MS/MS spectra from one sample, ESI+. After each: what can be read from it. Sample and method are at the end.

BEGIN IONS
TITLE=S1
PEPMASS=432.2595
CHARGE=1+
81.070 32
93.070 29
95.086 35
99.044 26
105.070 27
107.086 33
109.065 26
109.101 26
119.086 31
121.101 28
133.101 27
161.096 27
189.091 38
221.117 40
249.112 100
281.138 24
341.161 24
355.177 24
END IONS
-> Assigned ions: 221.117 C13H17O3+, 189.091 C12H13O2+. Best ion formula, uncertain: C21H38NO8+. Confidence 0.56. Retention time: 9.8 min.

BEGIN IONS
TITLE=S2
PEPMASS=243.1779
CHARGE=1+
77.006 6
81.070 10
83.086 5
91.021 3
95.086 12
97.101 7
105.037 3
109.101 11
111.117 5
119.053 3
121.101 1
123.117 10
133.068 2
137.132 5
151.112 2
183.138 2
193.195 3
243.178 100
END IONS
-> Peaks explained: 109.101 C8H13+, 95.086 C7H11+. Ion C14H27OS+, likely [M+H]+ of C14H26OS; structure open. Confidence 0.79. Retention time: 9.9 min.

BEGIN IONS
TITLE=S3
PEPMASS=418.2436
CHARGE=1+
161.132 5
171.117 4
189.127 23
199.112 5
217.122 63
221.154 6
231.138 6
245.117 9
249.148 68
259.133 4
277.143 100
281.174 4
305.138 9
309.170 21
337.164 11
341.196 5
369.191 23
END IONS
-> Peaks explained: 369.191 C19H29O7+, 309.170 C17H25O5+, 217.122 C14H17O2+, 189.127 C13H17O+. Ion C20H36NO8+, likely [M+NH4]+ of C20H32O8; structure open. Some main peaks are unassigned, so the spectrum may be mixed. Retention time: 9.9 min.

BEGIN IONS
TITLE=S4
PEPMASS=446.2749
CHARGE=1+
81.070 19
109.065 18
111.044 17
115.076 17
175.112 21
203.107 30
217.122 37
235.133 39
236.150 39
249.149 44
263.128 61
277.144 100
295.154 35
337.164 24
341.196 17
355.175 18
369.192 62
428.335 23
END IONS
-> Composition C22H40NO8+; not identified further. This scan alone may not settle the call. Confidence 0.96. Retention time: 10.1 min.

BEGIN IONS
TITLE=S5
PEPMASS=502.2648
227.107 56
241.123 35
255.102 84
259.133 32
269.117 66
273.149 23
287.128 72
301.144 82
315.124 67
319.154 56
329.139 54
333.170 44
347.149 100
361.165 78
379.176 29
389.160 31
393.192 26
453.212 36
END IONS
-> Composition C24H40NO10+; not identified further. This scan alone may not settle the call. Some main peaks are unassigned, so the spectrum may be mixed. Retention time: 10.1 min.

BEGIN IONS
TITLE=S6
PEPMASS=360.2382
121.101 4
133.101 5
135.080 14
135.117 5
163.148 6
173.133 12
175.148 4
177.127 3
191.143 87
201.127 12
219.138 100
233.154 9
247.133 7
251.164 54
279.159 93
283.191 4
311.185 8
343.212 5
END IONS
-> Fragment formulas: 279.159 C16H23O4+, 191.143 C13H19O+. Ion C18H34NO6+, likely [M+NH4]+ of C18H30O6; structure open. Confidence 1.00. Retention time: 10.1 min.

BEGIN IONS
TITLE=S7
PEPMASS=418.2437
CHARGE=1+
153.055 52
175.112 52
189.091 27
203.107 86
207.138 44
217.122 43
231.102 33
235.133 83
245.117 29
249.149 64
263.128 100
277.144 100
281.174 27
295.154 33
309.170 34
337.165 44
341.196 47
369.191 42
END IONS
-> Assigned ions: 203.107 C13H15O2+, 175.112 C12H15O+. Ion C20H36NO8+, likely [M+NH4]+ of C20H32O8; structure open. Confidence 0.97. Retention time: 10.1 min.

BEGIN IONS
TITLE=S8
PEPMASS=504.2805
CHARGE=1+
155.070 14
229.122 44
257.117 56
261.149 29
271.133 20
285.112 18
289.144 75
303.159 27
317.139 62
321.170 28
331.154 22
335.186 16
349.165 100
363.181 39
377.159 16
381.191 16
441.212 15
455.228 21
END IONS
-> Best ion formula, uncertain: C24H42NO10+. This scan alone may not settle the call. Some main peaks are unassigned, so the spectrum may be mixed. Retention time: 10.2 min.

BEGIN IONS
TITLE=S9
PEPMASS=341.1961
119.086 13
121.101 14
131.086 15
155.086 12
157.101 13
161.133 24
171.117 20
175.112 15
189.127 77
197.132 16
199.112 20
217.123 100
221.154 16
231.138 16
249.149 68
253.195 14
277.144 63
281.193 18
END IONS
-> Precursor loses C6H12O6 to 161.133. Fragments: 277.144 C16H21O4+, 249.149 C15H21O3+, 189.127 C13H17O+. Ion C18H29O6+, likely [M+H]+ of C18H28O6; structure open. Confidence 0.93. Retention time: 10.2 min.

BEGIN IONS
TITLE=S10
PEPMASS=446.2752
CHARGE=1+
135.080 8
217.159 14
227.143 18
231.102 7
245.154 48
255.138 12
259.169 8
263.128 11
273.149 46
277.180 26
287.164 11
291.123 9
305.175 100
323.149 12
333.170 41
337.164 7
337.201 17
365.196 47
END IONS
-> Main product ions: 365.196 C20H29O6+, 333.170 C19H25O5+, 245.154 C16H21O2+. Ion C22H40NO8+, likely [M+NH4]+ of C22H36O8; structure open. Retention time: 10.2 min.

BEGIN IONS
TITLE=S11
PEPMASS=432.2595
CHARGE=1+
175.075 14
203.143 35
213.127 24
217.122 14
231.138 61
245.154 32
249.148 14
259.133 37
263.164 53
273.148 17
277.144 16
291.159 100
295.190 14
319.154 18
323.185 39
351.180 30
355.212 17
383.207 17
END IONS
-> Ion C21H38NO8+, likely [M+NH4]+ of C21H34O8; structure open. This scan alone may not settle the call. Confidence 0.92. Retention time: 10.2 min.

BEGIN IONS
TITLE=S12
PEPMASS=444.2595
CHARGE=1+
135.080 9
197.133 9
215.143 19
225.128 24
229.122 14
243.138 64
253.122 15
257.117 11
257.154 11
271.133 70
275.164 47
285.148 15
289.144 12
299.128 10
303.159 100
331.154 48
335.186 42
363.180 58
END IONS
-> Assigned ions: 363.180 C20H27O6+, 335.186 C19H27O5+, 331.154 C19H23O5+, 243.138 C16H19O2+. Ion C22H38NO8+, likely [M+NH4]+ of C22H34O8; structure open. Retention time: 10.2 min.

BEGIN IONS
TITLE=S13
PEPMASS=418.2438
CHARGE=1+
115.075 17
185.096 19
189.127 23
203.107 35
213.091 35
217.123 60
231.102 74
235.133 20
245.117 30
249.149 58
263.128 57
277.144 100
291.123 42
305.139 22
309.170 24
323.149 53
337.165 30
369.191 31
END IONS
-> Main product ions: 369.191 C19H29O7+, 337.165 C18H25O6+, 323.149 C17H23O6+, 217.123 C14H17O2+, 213.091 C14H13O2+, 203.107 C13H15O2+. Ion C20H36NO8+, likely [M+NH4]+ of C20H32O8; structure open. Confidence 0.92. Retention time: 10.3 min.

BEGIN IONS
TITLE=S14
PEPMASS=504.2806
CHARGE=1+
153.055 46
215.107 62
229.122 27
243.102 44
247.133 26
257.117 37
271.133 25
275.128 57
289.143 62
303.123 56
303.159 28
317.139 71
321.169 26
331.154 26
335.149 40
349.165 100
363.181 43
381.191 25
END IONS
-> Best ion formula, uncertain: C24H42NO10+. This scan alone may not settle the call. Retention time: 10.3 min.

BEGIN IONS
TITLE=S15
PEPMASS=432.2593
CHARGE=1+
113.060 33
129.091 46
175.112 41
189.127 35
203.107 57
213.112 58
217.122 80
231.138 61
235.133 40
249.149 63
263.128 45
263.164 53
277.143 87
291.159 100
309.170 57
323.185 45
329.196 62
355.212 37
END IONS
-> Main product ions: 329.196 C17H29O6+, 217.122 C14H17O2+. Best ion formula, uncertain: C21H38NO8+. Confidence 0.56. Retention time: 10.3 min.

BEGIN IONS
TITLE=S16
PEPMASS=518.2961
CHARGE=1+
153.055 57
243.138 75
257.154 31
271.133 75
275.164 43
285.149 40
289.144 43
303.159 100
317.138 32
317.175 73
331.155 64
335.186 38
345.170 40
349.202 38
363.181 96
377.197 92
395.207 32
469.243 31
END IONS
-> Fragments: 275.164 C17H23O3+, 271.133 C17H19O3+, 243.138 C16H19O2+, 153.055 C8H9O3+. Best ion formula, uncertain: C25H44NO10+. Some main peaks are unassigned, so the spectrum may be mixed. Retention time: 10.4 min.

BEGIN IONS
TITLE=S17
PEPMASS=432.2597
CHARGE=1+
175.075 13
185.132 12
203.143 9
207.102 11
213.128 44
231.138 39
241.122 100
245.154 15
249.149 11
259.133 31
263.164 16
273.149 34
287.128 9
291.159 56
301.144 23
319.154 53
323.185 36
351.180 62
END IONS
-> No formula scored well. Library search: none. Retention time: 10.4 min.

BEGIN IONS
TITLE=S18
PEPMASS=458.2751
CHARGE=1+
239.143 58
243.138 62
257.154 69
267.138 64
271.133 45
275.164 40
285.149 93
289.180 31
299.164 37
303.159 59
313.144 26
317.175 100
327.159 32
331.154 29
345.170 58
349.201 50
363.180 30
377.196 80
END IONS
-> Peaks explained: 377.196 C21H29O6+, 243.138 C16H19O2+. Ion C23H40NO8+, likely [M+NH4]+ of C23H36O8; structure open. Confidence 0.94. Retention time: 10.5 min.

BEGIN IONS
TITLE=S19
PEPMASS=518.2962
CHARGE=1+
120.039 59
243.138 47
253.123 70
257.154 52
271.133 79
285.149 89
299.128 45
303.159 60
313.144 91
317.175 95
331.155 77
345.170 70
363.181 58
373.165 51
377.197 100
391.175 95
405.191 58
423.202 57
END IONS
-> Best ion formula, uncertain: C25H44NO10+. This scan alone may not settle the call. Some main peaks are unassigned, so the spectrum may be mixed. Retention time: 10.5 min.

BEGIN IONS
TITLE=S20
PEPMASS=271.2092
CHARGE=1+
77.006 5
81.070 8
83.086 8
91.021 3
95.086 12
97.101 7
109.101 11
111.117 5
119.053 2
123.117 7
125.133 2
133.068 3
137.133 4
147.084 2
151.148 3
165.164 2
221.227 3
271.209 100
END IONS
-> Fragments: 109.101 C8H13+, 95.086 C7H11+, 83.086 C6H11+, 81.070 C6H9+. Ion C16H31OS+, likely [M+H]+ of C16H30OS; structure open. Confidence 0.88. Retention time: 10.5 min.

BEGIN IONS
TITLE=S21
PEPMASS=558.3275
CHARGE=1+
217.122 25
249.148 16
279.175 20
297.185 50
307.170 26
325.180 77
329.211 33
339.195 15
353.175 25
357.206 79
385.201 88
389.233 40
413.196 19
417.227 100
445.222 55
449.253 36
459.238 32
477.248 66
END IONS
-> Best ion formula, uncertain: C28H48NO10+. This ion alone may not settle the call. Some main peaks are unassigned, so the spectrum may be mixed. Retention time: 10.6 min.

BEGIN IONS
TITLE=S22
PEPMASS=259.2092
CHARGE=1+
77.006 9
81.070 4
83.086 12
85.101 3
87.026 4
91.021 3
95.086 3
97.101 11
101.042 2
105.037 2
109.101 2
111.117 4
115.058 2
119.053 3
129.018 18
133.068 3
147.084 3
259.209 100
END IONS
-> Ion C15H31OS+, likely [M+H]+ of C15H30OS; structure open. This scan alone may not settle the call. Confidence 0.85. Retention time: 10.6 min.

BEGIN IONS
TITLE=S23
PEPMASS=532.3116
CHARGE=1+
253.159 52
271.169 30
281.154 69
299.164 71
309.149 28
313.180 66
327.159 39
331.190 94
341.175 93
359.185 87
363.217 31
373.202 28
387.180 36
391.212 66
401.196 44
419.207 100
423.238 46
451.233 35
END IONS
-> Best ion formula, uncertain: C26H46NO10+. This scan alone may not settle the call. Some main peaks are unassigned, so the spectrum may be mixed. Retention time: 10.6 min.

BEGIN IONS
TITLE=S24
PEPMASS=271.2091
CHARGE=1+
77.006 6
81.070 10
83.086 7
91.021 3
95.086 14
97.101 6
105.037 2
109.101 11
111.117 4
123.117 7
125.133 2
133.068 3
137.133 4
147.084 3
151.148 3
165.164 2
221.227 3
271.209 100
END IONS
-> Fragment formulas: 109.101 C8H13+, 95.086 C7H11+, 81.070 C6H9+. Ion C16H31OS+, likely [M+H]+ of C16H30OS; structure open. Confidence 0.88. Retention time: 10.6 min.

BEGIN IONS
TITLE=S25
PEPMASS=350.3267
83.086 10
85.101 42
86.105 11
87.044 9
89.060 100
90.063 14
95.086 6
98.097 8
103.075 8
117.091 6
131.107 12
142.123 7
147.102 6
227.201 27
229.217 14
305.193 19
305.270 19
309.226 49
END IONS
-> Precursor loses C2H7N to 305.270. Peaks explained: 305.270 C17H37O4+, 131.107 C7H15O2+, 85.101 C6H13+. Ion C19H44NO4+, likely [M+NH4]+ of C19H40O4; structure open. Confidence 0.89. Retention time: 10.7 min.

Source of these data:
Source given for the study: environmental samples
Acquired on: Q Exactive
Study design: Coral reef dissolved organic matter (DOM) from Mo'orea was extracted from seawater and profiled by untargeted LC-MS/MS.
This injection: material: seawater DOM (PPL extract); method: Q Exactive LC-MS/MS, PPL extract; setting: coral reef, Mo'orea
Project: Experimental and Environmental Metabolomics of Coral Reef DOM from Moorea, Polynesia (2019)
